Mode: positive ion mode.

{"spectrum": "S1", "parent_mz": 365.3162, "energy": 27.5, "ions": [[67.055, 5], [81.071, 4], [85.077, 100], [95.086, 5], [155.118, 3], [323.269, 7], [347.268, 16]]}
Best ion formula, uncertain: C22H41N2O2+. (p = 0.87).
Possible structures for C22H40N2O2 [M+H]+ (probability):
  CCCCCCC(O)CC=CCCCCCCCC(=O)N1CCN=C1C (in silico), p=8%
  CCCCCCC(O)CC=CCCCCCCCC(=O)NC(=N)C1CC1 (in silico), p=6%
  something else, p=86%
Annotated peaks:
  95.086: C7H11+
  85.077: C4H9N2+
  81.071: C6H9+
  67.055: C5H7+

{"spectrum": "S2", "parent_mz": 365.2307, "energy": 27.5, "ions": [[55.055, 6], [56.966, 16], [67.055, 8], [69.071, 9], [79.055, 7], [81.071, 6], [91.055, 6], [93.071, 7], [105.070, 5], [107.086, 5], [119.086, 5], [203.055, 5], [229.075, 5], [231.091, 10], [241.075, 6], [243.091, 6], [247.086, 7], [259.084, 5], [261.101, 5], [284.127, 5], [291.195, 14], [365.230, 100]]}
By mass alone: 119.086 C9H11+, 107.086 C8H11+, 105.070 C8H9+, 91.055 C7H7+. Formula: undetermined. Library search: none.

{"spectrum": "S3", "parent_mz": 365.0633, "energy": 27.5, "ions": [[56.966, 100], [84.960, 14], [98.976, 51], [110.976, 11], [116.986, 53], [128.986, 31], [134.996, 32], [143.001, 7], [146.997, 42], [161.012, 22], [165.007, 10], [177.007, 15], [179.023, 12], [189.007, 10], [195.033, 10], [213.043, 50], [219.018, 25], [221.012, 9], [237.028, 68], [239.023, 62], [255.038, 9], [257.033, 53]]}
Likely calcium adduct ion: CaC11H19NO10+. (p = 0.67).

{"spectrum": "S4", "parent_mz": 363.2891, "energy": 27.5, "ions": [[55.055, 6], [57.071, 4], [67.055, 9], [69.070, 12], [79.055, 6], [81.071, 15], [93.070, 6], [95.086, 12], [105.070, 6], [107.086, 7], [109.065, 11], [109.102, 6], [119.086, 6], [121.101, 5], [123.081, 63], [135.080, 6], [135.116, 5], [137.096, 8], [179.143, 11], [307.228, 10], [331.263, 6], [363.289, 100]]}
Tentatively methyl 11-(3,4-dimethyl-5-pentylfuran-2-yl)undec-10-enoate, CCCCCc1oc(C=CCCCCCCCCC(=O)OC)c(C)c1C or a related isomer (C23H38O3, [M+H]+). Likely class: Fatty Acyls. (p = 0.54).
Possible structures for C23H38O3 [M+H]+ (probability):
  methyl 11-(3,4-dimethyl-5-pentylfuran-2-yl)undec-10-enoate, CCCCCc1oc(C=CCCCCCCCCC(=O)OC)c(C)c1C, p=54%
  something else, p=46%
Annotated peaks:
  363.289: C23H39O3+ precursor
  331.263: C22H35O2+ loss of CH4O
  307.228: C19H31O3+ loss of C4H8
  179.143: C12H19O+ loss of C11H20O2
  137.096: C9H13O+
  135.116: C10H15+
  135.080: C9H11O+
  123.081: C8H11O+
  121.101: C9H13+
  119.086: C9H11+
  109.102: C8H13+
  109.065: C7H9O+
  107.086: C8H11+
  105.070: C8H9+
  95.086: C7H11+
  93.070: C7H9+
  81.071: C6H9+
  79.055: C6H7+
  69.070: C5H9+
  67.055: C5H7+
  57.071: C4H9+
  55.055: C4H7+

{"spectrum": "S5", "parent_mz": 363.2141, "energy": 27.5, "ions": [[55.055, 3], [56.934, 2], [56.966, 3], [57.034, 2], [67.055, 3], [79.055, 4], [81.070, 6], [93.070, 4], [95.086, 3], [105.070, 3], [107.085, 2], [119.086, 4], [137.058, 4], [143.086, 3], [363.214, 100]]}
Best ion formula, uncertain: C19H32NaO5+. (p = 0.65).
Annotated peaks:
  363.214: C19H32NaO5+ precursor
  143.086: C11H11+
  137.058: C6H10NaO2+
  119.086: C9H11+
  107.085: C8H11+
  105.070: C8H9+
  95.086: C7H11+
  93.070: C7H9+
  81.070: C6H9+
  79.055: C6H7+
  67.055: C5H7+
  57.034: C3H5O+
  55.055: C4H7+

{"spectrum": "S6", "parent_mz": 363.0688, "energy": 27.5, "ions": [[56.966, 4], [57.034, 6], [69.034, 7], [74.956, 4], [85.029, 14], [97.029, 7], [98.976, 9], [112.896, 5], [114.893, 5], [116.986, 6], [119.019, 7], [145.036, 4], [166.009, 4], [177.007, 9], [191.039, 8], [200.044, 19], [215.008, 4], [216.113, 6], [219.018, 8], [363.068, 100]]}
By mass alone: 97.029 C5H5O2+, 85.029 C4H5O2+. Formula: undetermined. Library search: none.

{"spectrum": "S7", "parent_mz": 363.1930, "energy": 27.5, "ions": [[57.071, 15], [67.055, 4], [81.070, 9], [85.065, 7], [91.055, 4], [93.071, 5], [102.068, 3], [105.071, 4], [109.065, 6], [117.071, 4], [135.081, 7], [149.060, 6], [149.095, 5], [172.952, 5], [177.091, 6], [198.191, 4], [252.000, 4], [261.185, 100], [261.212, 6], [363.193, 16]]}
Candidate ion formulas, none certain: C17H32O6P+, score 0.64; C22H28NaO3+, score 0.15. Top candidate: [M+H]+ of C17H31O6P. Under C17H32O6P+: main product ions: 261.185 C17H25O2+, 177.091 C11H13O2+, 149.060 C9H9O2+, 135.081 C9H11O+, 109.065 C7H9O+, 105.071 C8H9+, 93.071 C7H9+, 91.055 C7H7+, 85.065 C5H9O+, 81.070 C6H9+, 57.071 C4H9+. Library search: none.

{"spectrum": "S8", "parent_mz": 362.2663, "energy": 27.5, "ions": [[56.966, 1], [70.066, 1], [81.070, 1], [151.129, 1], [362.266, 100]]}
A weak lead: FA 18:1 amide of glycine, C20H37NO3, [M+Na]+. (p = 0.52).
Annotated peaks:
  362.266: C20H37NNaO3+ precursor
  81.070: C6H9+
  70.066: C4H8N+

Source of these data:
Source given for the study: Taraxacum mongolicum
Mass spectrometer: Q Exactive
Project: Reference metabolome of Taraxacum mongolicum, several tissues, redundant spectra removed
